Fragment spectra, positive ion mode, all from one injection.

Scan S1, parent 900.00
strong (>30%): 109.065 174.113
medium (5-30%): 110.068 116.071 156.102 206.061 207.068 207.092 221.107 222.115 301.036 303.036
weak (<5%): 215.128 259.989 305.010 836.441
Small ions: 174.113 C8H16NO3+, 156.102 C8H14NO2+, 116.071 C5H10NO2+, 109.065 C7H9O+. No confident formula. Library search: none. RT 7.9 min.

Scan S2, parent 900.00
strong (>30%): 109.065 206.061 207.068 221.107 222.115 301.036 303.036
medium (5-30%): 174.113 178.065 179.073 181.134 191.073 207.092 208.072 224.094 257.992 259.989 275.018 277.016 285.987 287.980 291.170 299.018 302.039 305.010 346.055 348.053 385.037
Small ions: 174.113 C8H16NO3+, 109.065 C7H9O+. No confident formula. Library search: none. RT 7.8 min.

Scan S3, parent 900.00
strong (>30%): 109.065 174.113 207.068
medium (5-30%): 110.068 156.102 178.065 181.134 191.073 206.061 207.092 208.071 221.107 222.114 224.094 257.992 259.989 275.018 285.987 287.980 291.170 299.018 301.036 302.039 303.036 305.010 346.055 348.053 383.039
Small ions: 174.113 C8H16NO3+, 156.102 C8H14NO2+, 109.065 C7H9O+. No confident formula. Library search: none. RT 7.9 min.

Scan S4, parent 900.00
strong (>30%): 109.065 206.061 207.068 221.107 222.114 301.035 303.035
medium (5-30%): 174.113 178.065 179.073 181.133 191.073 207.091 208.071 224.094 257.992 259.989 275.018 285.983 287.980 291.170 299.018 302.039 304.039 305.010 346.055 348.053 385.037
Small ions: 174.113 C8H16NO3+, 109.065 C7H9O+. No confident formula. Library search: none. RT 7.8 min.

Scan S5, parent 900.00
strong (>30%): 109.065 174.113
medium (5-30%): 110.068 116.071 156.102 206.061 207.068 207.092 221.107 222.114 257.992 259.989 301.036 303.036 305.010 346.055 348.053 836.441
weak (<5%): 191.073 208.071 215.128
Small ions: 174.113 C8H16NO3+, 156.102 C8H14NO2+, 116.071 C5H10NO2+, 109.065 C7H9O+. No confident formula. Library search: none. RT 7.9 min.

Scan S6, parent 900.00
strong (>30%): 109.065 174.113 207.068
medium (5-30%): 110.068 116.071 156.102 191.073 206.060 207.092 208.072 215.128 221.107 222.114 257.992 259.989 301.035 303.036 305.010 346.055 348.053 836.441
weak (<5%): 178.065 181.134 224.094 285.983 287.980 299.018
Small ions: 174.113 C8H16NO3+, 156.102 C8H14NO2+, 116.071 C5H10NO2+, 109.065 C7H9O+. No confident formula. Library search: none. RT 7.9 min.

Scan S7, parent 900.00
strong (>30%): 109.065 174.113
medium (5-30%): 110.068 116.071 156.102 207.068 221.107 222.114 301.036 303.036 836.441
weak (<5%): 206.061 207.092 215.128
Small ions: 174.113 C8H16NO3+, 156.102 C8H14NO2+, 116.071 C5H10NO2+, 109.065 C7H9O+. No confident formula. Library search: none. RT 7.9 min.

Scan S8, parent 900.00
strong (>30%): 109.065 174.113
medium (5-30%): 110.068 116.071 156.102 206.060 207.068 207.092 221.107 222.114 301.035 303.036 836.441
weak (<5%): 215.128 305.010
Small ions: 174.113 C8H16NO3+, 156.102 C8H14NO2+, 116.071 C5H10NO2+, 109.065 C7H9O+. No confident formula. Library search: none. RT 7.9 min.

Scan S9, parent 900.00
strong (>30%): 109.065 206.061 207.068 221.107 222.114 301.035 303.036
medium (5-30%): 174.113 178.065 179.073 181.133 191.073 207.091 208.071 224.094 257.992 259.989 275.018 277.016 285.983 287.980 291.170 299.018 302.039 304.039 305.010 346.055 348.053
Small ions: 174.113 C8H16NO3+, 109.065 C7H9O+. No confident formula. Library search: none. RT 7.8 min.

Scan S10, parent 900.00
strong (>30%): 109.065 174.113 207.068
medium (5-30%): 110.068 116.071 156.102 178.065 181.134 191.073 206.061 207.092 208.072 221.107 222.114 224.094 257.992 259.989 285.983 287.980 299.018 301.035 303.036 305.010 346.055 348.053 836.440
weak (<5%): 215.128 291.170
Small ions: 174.113 C8H16NO3+, 156.102 C8H14NO2+, 116.071 C5H10NO2+, 109.065 C7H9O+. No confident formula. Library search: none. RT 7.9 min.

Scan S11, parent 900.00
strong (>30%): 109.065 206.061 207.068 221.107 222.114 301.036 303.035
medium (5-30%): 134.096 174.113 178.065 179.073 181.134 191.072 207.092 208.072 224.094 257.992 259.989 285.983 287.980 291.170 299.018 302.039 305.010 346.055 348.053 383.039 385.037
Small ions: 174.113 C8H16NO3+, 134.096 C9H12N+, 109.065 C7H9O+. No confident formula. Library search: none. RT 7.8 min.

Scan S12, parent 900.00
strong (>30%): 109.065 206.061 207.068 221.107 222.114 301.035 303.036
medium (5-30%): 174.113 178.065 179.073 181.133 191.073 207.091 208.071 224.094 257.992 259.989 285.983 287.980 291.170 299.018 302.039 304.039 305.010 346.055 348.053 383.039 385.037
Small ions: 174.113 C8H16NO3+, 109.065 C7H9O+. No confident formula. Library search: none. RT 7.8 min.

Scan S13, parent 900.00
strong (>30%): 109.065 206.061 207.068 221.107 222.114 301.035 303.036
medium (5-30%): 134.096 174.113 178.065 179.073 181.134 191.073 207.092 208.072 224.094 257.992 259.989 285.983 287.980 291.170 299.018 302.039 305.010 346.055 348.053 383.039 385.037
Small ions: 174.113 C8H16NO3+, 134.096 C9H12N+, 109.065 C7H9O+. No confident formula. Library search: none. RT 7.8 min.

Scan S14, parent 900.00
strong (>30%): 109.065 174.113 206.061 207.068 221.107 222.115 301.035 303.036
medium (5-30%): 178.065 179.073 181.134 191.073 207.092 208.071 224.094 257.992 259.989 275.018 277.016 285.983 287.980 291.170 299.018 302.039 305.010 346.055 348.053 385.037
Small ions: 174.113 C8H16NO3+, 109.065 C7H9O+. No confident formula. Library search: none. RT 7.8 min.

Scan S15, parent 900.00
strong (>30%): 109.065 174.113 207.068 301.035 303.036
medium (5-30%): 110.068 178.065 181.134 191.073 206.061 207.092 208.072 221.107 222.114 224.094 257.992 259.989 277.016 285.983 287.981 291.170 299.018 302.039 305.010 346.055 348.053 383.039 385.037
Small ions: 174.113 C8H16NO3+, 109.065 C7H9O+. No confident formula. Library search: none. RT 7.8 min.

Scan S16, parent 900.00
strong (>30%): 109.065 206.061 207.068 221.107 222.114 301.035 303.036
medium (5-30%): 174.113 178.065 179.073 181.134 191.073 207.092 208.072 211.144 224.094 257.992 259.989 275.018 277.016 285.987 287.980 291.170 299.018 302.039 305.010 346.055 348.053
Small ions: 174.113 C8H16NO3+, 109.065 C7H9O+. No confident formula. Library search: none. RT 7.8 min.

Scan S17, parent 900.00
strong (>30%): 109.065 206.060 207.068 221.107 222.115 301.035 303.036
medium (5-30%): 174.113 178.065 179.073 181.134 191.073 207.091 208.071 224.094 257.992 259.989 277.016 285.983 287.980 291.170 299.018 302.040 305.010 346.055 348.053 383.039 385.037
Small ions: 174.113 C8H16NO3+, 109.065 C7H9O+. No confident formula. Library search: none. RT 7.8 min.

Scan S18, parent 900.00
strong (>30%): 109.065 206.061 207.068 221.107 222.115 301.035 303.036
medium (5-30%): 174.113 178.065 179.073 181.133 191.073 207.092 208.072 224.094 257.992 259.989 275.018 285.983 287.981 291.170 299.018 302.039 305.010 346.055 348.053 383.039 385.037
Small ions: 174.113 C8H16NO3+, 109.065 C7H9O+. No confident formula. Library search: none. RT 7.8 min.

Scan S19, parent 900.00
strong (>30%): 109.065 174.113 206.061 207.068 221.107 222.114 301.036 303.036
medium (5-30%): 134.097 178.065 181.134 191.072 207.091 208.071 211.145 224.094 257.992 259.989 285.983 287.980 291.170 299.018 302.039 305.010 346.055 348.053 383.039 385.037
Small ions: 174.113 C8H16NO3+, 134.097 C9H12N+, 109.065 C7H9O+. No confident formula. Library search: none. RT 7.8 min.

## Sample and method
Instrument: Q Exactive HF
Preparation in this study: Mixture of known natural product standards analysed on a Q Exactive HF with DDA MS/MS or all-ion fragmentation.
Study design: A mixture of known natural products was analysed to compare data-dependent MS/MS acquisition with all-ion fragmentation on the same instrument. The runs differ only in acquisition mode.
Material: mixture of known natural products
Run type: standard
Method: all ion fragmentation (AIF), Q Exactive HF
Dataset: DDA MS/MS and AIF of a mixture of known Natural Products.
MassIVE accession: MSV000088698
